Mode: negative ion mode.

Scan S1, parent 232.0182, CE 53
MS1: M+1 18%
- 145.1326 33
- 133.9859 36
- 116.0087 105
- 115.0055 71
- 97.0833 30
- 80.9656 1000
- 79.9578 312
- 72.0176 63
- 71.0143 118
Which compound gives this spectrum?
Reads as inorganic or metal-containing ion. Estimated probability 0.80. Retention time: 144 s.

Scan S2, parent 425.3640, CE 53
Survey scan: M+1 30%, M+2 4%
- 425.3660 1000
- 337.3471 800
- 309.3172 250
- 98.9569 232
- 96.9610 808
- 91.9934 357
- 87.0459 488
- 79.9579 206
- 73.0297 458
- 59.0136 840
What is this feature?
C26H49O4-; most likely C26H50O4 as [M-H]-. No structure assigned. Estimated probability 0.87. Retention time: 55 s.
Peaks: m/z 425.3660 C26H49O4- (precursor); m/z 337.3471 C23H45O-; m/z 309.3172 C21H41O-; m/z 87.0459 C4H7O2-; m/z 73.0297 C3H5O2-; m/z 59.0136 C2H3O2-
Candidates for C26H50O4 [M-H]-, with the chance of each: 2-(acetyloxy)tetracosanoic acid, CCCCCCCCCCCCCCCCCCCCCCC(OC(C)=O)C(=O)O, p=18%; 2-acetyloxy-22-methyltricosanoic acid, CC(=O)OC(CCCCCCCCCCCCCCCCCCCC(C)C)C(=O)O, p=4%; none of these, p=78%

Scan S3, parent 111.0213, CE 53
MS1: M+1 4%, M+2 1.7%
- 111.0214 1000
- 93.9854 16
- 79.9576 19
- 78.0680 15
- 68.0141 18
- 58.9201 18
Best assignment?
Reads as inorganic or metal-containing ion. Estimated probability 0.65. Retention time: 114 s.

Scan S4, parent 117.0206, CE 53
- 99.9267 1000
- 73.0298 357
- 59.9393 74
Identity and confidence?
Reads as inorganic or metal-containing ion. A better scan would help confirm this. Estimated probability 0.78. The spectrum may be mixed. Retention time: 45 s.

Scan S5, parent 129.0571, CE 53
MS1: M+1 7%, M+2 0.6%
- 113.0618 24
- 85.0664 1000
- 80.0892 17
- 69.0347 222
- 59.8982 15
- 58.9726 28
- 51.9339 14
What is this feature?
Neutral losses: CO2 to 85.0664. Fragments with one fitting formula: 85.0664 C5H9O-, 69.0347 C4H5O-. Retention time: 81 s.

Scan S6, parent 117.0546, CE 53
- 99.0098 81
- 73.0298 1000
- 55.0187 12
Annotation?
C5H9O3-; most likely C5H10O3 as [M-H]-. No structure assigned. Estimated probability 0.81. The spectrum may be mixed. Retention time: 117 s.
Peaks: m/z 73.0298 C3H5O2-
Candidates for C5H10O3 [M-H]-, with the chance of each: 3-Hydroxy-2-methyl-[S-(R,R)]-butanoic acid, CC(O)C(C)C(=O)O, p=32%; pent-1-ene-2,3,4-triol, C=C(O)C(O)C(C)O, p=6%; 2-methylbut-3-ene-1,2,3-triol, C=C(O)C(C)(O)CO, p=5%; none of these, p=57%

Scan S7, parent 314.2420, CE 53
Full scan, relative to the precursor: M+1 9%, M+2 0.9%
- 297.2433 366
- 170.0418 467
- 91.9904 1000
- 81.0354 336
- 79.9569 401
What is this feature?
The ion is C18H33O4-. The selected precursor is its M+1 isotope peak. Retention time: 58 s.

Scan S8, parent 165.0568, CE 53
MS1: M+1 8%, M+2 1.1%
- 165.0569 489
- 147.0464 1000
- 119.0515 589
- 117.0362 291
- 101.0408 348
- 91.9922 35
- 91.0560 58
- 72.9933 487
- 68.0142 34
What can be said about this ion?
Neutral losses: H2O to 147.0464, CH2O2 to 119.0515, CH2O2 + H2O to 101.0408. Fragments with one fitting formula: 72.9933 C2HO3-. Retention time: 81 s.

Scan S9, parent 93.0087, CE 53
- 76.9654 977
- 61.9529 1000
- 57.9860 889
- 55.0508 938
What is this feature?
Reads as inorganic or metal-containing ion. Estimated probability 0.65. Retention time: 65 s.

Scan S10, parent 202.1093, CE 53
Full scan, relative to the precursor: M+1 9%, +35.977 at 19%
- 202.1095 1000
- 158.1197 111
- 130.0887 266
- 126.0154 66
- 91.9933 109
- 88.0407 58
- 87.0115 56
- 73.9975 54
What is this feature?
Neutral losses: CO2 to 158.1197. Fragments with one fitting formula: 88.0407 C3H6NO2-. Retention time: 85 s.

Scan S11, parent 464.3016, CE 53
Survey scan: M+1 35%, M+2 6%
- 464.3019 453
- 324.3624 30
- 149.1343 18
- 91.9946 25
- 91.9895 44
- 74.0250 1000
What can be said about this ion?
Likely glycocholic acid, CC(CCC(=O)NCC(=O)O)C1CCC2C3C(O)CC4CC(O)CCC4(C)C3CC(O)C12C or a close isomer (C26H43NO6, [M-H]-). Class: Steroids and steroid derivatives. Estimated probability 0.83. Retention time: 104 s.
Peaks: m/z 464.3019 C26H42NO6- (precursor); m/z 74.0250 C2H4NO2-
Candidates for C26H43NO6 [M-H]-, with the chance of each: glycohyocholic acid, CC(CCC(=O)NCC(=O)O)C1CCC2C3C(O)C(O)C4CC(O)CCC4(C)C3CCC12C, p=12%; glycocholic acid, CC(CCC(=O)NCC(=O)O)C1CCC2C3C(O)CC4CC(O)CCC4(C)C3CC(O)C12C, p=7%; CC(CCC(=O)NCC(=O)O)C1CCC2C3CC(O)C4CC(O)CCC4(C)C3CC(O)C12C, p=6%; CC(CCC(=O)NCC(=O)O)C1CCC2C3(O)CCC4CC(O)CCC4(C)C3CC(O)C12C, p=5%; none of these, p=70%

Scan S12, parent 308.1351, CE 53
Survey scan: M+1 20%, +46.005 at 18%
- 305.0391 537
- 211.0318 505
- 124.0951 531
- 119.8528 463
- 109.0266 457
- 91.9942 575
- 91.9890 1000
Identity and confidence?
The ion is C12H22NO8-. A better scan would help confirm this. Much of the strong signal is not assigned to this ion. Retention time: 107 s.

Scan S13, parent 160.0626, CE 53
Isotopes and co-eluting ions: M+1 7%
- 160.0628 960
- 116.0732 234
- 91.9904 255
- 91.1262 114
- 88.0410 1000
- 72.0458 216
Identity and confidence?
Neutral losses: CO2 to 116.0732. Fragments with one fitting formula: 88.0410 C3H6NO2-, 72.0458 C3H6NO-. Retention time: 101 s.

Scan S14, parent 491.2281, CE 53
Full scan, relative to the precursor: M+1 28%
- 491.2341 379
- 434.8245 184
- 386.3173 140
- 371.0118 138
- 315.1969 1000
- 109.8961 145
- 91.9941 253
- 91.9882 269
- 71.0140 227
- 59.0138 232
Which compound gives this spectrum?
Tentative composition C26H35O9-. A better scan would help confirm this. Estimated probability 0.90. Retention time: 137 s.
Peaks: m/z 491.2341 C26H35O9- (precursor); m/z 315.1969 C20H27O3-; m/z 71.0140 C3H3O2-; m/z 59.0138 C2H3O2-

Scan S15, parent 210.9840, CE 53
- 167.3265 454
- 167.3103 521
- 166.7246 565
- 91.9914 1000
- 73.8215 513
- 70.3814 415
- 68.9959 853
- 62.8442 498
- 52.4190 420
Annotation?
Tentative composition C4HF6O3-. Another ion of the same compound would help confirm this. Much of the strong signal is not assigned to this ion. Retention time: 26 s.

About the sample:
Species: Mus musculus
Instrument: Thermo Q Exactive Orbitrap
Material: duodenum intestinal content
Time: 4 h after injection
Treatment: vehicle (saline)
This injection: chromatography: HILIC; Merck SeQuant ZIC-HILIC (150 x 2.1 mm, 5 µm); sample source: Intestinal content; treatment group: Vehicle
Project: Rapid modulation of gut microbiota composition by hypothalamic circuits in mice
